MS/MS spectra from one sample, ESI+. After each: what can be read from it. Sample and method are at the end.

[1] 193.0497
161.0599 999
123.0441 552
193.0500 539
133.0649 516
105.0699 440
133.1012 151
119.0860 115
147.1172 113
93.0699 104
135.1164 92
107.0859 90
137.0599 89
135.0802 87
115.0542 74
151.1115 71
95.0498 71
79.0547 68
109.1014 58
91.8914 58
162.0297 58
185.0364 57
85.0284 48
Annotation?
Likely formula C10H8O4 ([M+H]+, ion C10H9O4+). Confidence 0.79. Retention 4.2 min.
Peaks:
  79.0547 C6H7+
  85.0284 C4H5O2+
  93.0699 C7H9+
  95.0498 C6H7O+
  105.0699 C8H9+
  115.0542 C9H7+
  123.0441 C7H7O2+
  137.0599 C8H9O2+
  193.0500 C10H9O4+ (precursor)

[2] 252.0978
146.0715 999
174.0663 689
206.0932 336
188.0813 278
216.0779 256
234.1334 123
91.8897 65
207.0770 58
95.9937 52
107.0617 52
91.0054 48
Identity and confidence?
Likely formula C11H13N3O4 ([M+H]+, ion C11H14N3O4+). Confidence 0.81. Retention 0.3 min.
Peaks:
  146.0715 C8H8N3+
  174.0663 C9H8N3O+
  188.0813 C10H10N3O+
  206.0932 C10H12N3O2+
  207.0770 C10H11N2O3+
  216.0779 C11H10N3O2+

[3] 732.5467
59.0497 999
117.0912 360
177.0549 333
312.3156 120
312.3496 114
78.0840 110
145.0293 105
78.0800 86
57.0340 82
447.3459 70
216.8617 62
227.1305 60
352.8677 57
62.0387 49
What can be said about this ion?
[M+NH4]+ of C36H74O13, probably PPG (12), CC(O)COC(C)COC(C)COC(C)COC(C)COC(C)COC(C)COC(C)COC(C)COC(C)COC(C)COC(C)CO. Confidence 0.78. Retention 4.8 min.
Peaks:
  57.0340 C3H5O+
  59.0497 C3H7O+
  117.0912 C6H13O2+
  145.0293 C9H5O2+
  177.0549 C10H9O3+
Structure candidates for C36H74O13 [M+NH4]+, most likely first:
  78% PPG (12), CC(O)COC(C)COC(C)COC(C)COC(C)COC(C)COC(C)COC(C)COC(C)COC(C)COC(C)COC(C)CO
  22% other

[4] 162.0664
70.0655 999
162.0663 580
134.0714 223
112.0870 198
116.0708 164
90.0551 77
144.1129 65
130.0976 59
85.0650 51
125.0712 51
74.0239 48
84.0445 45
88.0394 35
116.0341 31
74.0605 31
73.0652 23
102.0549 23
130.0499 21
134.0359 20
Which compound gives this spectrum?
Likely formula C8H7N3O ([M+H]+, ion C8H8N3O+). Retention 0.3 min.

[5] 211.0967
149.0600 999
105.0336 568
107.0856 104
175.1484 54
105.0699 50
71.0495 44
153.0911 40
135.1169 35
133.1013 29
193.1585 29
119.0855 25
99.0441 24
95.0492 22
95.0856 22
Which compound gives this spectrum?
[M+H]+ of C11H14O4; best candidate, uncertain: 2-(2-Hydroxyethoxy)ethyl benzoate, O=C(OCCOCCO)c1ccccc1. Confidence 0.54. Retention 3.1 min.
Peaks:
  71.0495 C4H7O+
  105.0336 C7H5O+
  105.0699 C8H9+
  107.0856 C8H11+
  149.0600 C9H9O2+
Structure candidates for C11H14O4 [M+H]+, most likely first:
  54% 2-(2-Hydroxyethoxy)ethyl benzoate, O=C(OCCOCCO)c1ccccc1
  46% other

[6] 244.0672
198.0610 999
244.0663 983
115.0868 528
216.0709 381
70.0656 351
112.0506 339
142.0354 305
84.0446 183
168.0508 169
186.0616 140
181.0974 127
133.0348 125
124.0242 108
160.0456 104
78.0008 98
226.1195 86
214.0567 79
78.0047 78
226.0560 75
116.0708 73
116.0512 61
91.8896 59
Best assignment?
Losses from the precursor: CH2O2 to 198.0610. Small ions: 112.0506 C4H6N3O+. No formula scored well. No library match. Retention 0.3 min.

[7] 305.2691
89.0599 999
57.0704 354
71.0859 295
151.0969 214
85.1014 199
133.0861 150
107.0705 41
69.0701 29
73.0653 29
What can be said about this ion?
Tentatively 2-[2-(2-undecoxyethoxy)ethoxy]ethanol, CCCCCCCCCCCOCCOCCOCCO or a related isomer (C17H36O4, [M+H]+). Confidence 0.52. Retention 4.9 min.
Peaks:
  57.0704 C4H9+
  71.0859 C5H11+
  85.1014 C6H13+
  107.0705 C4H11O3+
  151.0969 C6H15O4+
Structure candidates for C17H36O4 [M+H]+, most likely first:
  41% 2-[2-(2-undecoxyethoxy)ethoxy]ethanol, CCCCCCCCCCCOCCOCCOCCO
  4% 2-[2-[2-(2-methyldecoxy)ethoxy]ethoxy]ethanol, CCCCCCCCC(C)COCCOCCOCCO
  55% other

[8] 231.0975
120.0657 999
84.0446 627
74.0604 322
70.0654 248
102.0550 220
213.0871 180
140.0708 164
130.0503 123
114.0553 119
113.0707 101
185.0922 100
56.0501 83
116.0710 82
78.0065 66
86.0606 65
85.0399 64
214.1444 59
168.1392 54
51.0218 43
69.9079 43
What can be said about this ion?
Tentatively Glu-Thr, CC(O)C(NC(=O)C(N)CCC(=O)O)C(=O)O or a related isomer (C9H16N2O6, [M+H-H2O]+). Confidence 0.60. Retention 0.4 min.
Peaks:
  56.0501 C3H6N+
  70.0654 C4H8N+
  74.0604 C3H8NO+
  84.0446 C4H6NO+
  85.0399 C3H5N2O+
  86.0606 C4H8NO+
  102.0550 C4H8NO2+
  113.0707 C5H9N2O+
  114.0553 C5H8NO2+
  116.0710 C5H10NO2+
  120.0657 C4H10NO3+
  130.0503 C5H8NO3+
  140.0708 C7H10NO2+
  185.0922 C8H13N2O3+
  213.0871 C9H13N2O4+
Structure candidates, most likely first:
  25% CC(O)C(NC(=O)C1CCC(=O)N1)C(=O)O as [M+H]+
  20% Glu-Thr, CC(O)C(NC(=O)C(N)CCC(=O)O)C(=O)O as [M+H-H2O]+
  4% gamma-glutamylthreonine, CC(O)C(NC(=O)CCC(N)C(=O)O)C(=O)O as [M+H-H2O]+
  51% other

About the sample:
Species: Homo sapiens
MS platform: Q Exactive
Material: skin swab
Data set: Pharm vs Control Skin study
